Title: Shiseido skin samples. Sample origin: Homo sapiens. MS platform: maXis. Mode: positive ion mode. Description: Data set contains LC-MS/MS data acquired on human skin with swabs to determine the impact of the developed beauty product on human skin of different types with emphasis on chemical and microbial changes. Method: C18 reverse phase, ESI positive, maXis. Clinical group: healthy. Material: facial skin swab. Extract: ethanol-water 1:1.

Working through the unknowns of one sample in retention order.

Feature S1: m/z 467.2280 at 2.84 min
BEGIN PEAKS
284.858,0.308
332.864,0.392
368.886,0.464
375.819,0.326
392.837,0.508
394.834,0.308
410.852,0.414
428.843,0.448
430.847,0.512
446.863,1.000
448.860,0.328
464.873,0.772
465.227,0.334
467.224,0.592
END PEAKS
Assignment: Tentative composition C19H40KO10+. Another ion of the same compound would help confirm this. Much of the strong signal is not assigned to this ion.

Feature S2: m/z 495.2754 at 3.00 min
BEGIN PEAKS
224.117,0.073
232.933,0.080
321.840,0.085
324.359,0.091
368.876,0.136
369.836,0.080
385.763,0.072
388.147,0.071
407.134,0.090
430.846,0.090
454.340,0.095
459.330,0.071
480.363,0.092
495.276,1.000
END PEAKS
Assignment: Tentative composition C21H44NaO11+. Another ion of the same compound would help confirm this.

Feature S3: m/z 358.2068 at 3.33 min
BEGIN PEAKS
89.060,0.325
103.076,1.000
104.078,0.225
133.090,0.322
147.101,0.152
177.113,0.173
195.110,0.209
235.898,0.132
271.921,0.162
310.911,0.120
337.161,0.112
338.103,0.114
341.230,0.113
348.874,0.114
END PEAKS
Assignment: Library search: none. Tentative formulas, best first: C14H32NO9+ 0.09. Low-mass fragments fit 89.060 C4H9O2+. Often a marker: 89.060 (polyethylene glycol unit); isomers are possible.

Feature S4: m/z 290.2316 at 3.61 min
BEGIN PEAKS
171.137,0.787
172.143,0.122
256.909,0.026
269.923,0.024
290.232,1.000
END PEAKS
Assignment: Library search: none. Tentative formulas, best first: C15H32NO4+ 0.11.

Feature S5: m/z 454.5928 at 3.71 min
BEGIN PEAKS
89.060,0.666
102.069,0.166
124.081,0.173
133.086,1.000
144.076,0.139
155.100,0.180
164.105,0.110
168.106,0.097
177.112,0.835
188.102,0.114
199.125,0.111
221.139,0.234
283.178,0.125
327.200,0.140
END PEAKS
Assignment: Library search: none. Formula: undetermined. Low-mass fragments fit 89.060 C4H9O2+. Often a marker: 89.060 (polyethylene glycol unit); isomers are possible.

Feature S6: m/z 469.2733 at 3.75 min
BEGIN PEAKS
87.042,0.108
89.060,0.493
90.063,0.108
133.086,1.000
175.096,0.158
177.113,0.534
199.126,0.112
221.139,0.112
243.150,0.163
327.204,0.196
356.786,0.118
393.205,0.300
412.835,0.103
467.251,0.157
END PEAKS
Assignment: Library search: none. Tentative formulas, best first: C24H41N2O5S+ 0.10. Low-mass fragments fit 89.060 C4H9O2+, 87.042 C4H7O2+. Often a marker: 89.060 (polyethylene glycol unit); isomers are possible.

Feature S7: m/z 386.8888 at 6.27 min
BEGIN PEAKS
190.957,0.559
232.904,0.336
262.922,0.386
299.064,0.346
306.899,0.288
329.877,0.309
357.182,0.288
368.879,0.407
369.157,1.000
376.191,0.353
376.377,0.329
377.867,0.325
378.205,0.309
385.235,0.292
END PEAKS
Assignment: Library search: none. Formula: undetermined. Neutral losses: H2O to 368.879.

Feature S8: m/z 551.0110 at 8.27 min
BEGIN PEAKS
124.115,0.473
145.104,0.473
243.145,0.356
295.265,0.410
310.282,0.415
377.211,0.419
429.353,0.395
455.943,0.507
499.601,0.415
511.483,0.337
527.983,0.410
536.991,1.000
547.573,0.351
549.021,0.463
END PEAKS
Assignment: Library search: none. Formula: undetermined.
